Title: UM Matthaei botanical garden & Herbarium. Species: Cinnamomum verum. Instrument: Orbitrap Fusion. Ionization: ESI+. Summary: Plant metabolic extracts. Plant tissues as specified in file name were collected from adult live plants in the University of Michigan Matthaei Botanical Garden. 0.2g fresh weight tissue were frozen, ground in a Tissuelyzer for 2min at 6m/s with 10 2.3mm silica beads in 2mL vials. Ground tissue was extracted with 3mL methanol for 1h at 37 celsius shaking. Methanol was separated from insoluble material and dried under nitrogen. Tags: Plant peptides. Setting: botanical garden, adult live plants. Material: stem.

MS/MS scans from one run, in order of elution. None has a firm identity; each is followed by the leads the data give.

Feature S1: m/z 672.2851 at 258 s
{"peak_list": {"85.0286": [4, "C4H5O2+"], "115.0391": [9, "C5H7O3+"], "133.0496": [10, "C5H9O4+"], "137.0597": [8, "C8H9O2+"], "151.0750": [21, "C9H11O2+"], "163.0748": [6, "C10H11O2+"], "177.0899": 7, "189.0906": [8, "C12H13O2+"], "255.1021": [5, "C16H15O3+"], "285.1096": 6, "287.1271": [38, "C17H19O4+"], "311.1251": 4, "313.1422": 34, "331.1534": [100, "C19H23O5+"], "343.1541": [5, "C20H23O5+"]}}
Assignment: Tentatively COc1cc(C2Oc3c(OC)cc(CCCO)cc3C2COC2OC(COC3OCC(O)(CO)C3O)C(O)C(O)C2O)ccc1O or a related isomer (C31H42O15, [M+NH4]+). Confidence 0.52.
Ranked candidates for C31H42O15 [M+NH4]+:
- 0.14 COc1cc(C2Oc3c(OC)cc(CCCO)cc3C2COC2OC(COC3OCC(O)(CO)C3O)C(O)C(O)C2O)ccc1O
- 0.04 COc1cc(C2Oc3c(OC)cc(CCCO)cc3C2CO)ccc1OC1OC(COC2OCC(O)(CO)C2O)C(O)C(O)C1O
- 0.82 something else

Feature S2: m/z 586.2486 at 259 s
{"peak_list": {"93.0339": [5, "C6H5O+"], "121.0648": [4, "C8H9O+"], "137.0592": [7, "C8H9O2+"], "149.0595": [19, "C9H9O2+"], "153.0907": [6, "C9H13O2+"], "163.0753": [8, "C10H11O2+"], "177.0544": [26, "C10H9O3+"], "181.0855": [22, "C10H13O3+"], "209.0804": [100, "C11H13O4+"], "339.1208": 7}}
Assignment: Tentatively Citrusin B, COc1cc(C(O)C(CO)Oc2c(OC)cc(C=CCO)cc2OC)ccc1OC1OC(CO)C(O)C(O)C1O or a related isomer (C27H36O13, [M+NH4]+). Confidence 0.52.
Ranked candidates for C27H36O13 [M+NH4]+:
- 0.30 Citrusin B, COc1cc(C(O)C(CO)Oc2c(OC)cc(C=CCO)cc2OC)ccc1OC1OC(CO)C(O)C(O)C1O
- 0.11 Guaiacylglycerol beta-sinapyl ether 7-O-glucoside, COc1cc(C(OC2OC(CO)C(O)C(O)C2O)C(CO)Oc2c(OC)cc(C=CCO)cc2OC)ccc1O
- 0.03 COc1cc(C(O)C(CO)Oc2c(OC)cc(C=CCOC3OC(CO)C(O)C(O)C3O)cc2OC)ccc1O
- 0.56 something else

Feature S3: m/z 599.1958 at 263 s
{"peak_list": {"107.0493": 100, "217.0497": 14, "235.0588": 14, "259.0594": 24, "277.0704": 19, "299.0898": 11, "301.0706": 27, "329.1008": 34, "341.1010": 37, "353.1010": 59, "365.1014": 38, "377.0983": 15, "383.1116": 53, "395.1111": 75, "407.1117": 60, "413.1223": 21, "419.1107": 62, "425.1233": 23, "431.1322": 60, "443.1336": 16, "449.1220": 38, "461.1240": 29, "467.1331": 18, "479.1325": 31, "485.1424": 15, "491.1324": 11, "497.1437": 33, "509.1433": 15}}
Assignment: Likely Phloretin + C-Hex, C-Hex, O=C(CCc1ccc(O)cc1)c1c(O)c(C2OC(CO)C(O)C(O)C2O)c(O)c(C2OC(CO)C(O)C(O)C2O)c1O (C27H34O15, [M+H]+).

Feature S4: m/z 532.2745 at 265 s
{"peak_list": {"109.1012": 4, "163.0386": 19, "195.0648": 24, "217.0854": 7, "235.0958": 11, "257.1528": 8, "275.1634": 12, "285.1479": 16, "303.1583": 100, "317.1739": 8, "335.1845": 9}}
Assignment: C25H42NO11+; most likely C25H38O11 as [M+NH4]+. No structure assigned. Much of the strong signal is not assigned to this ion.

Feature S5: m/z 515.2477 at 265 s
{"peak_list": {"71.0497": [5, "C4H7O+"], "109.1012": [7, "C8H13+"], "163.0385": [34, "C9H7O3+"], "195.0647": [35, "C10H11O4+"], "217.0853": [10, "C13H13O3+"], "235.0958": [15, "C13H15O4+"], "257.1531": [12, "C17H21O2+"], "275.1635": [16, "C17H23O3+"], "285.1477": 19, "303.1582": 100, "317.1740": 6, "335.1841": 5}}
Assignment: C25H39O11+; most likely C25H38O11 as [M+H]+. No structure assigned. Confidence 0.95.

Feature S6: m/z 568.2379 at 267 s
{"peak_list": {"161.0589": [6, "C10H9O2+"], "167.0699": [100, "C9H11O3+"], "175.0754": [20, "C11H11O2+"], "179.0704": [13, "C10H11O3+"], "187.0601": [5, "C8H11O5+"], "187.0755": [16, "C12H11O2+"], "191.0703": [13, "C11H11O3+"], "199.0756": [5, "C13H11O2+"], "205.0856": [9, "C12H13O3+"], "281.1173": [7, "C18H17O3+"], "309.1118": [15, "C19H17O4+"], "321.1129": 5, "339.1197": 5, "341.1379": [27, "C20H21O5+"], "353.1375": 10, "359.1476": 10, "371.1500": [12, "C21H23O6+"], "483.8220": 4}}
Assignment: Tentatively Scorzonoside, COc1cc(C2Oc3c(OC)cc(C=CCO)cc3C2CO)cc(OC)c1OC1OC(CO)C(O)C(O)C1O or a related isomer (C27H34O12, [M+NH4]+). Class: 2-arylbenzofuran flavonoids. Confidence 0.52.
Ranked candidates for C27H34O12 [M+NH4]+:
- 0.13 Scorzonoside, COc1cc(C2Oc3c(OC)cc(C=CCO)cc3C2CO)cc(OC)c1OC1OC(CO)C(O)C(O)C1O
- 0.04 COc1cc(C2Oc3c(OC)cc(C=CCO)cc3C2COC2OC(CO)C(O)C(O)C2O)cc(OC)c1O
- 0.83 something else

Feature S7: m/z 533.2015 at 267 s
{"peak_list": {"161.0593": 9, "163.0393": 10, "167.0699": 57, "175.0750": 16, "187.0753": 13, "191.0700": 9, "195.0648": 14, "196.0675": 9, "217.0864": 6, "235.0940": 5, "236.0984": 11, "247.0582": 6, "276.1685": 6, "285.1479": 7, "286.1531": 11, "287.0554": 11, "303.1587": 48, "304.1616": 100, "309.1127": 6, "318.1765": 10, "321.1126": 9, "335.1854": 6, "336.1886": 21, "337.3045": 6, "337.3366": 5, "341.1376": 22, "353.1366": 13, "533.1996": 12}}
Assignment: Ion formula probably C27H33O11+. This scan alone may not settle the call.

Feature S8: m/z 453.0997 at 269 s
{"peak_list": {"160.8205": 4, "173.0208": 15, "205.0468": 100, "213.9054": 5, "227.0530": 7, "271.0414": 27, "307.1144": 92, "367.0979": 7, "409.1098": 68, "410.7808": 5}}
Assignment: Mass differences fit CO2 to 409.1098.
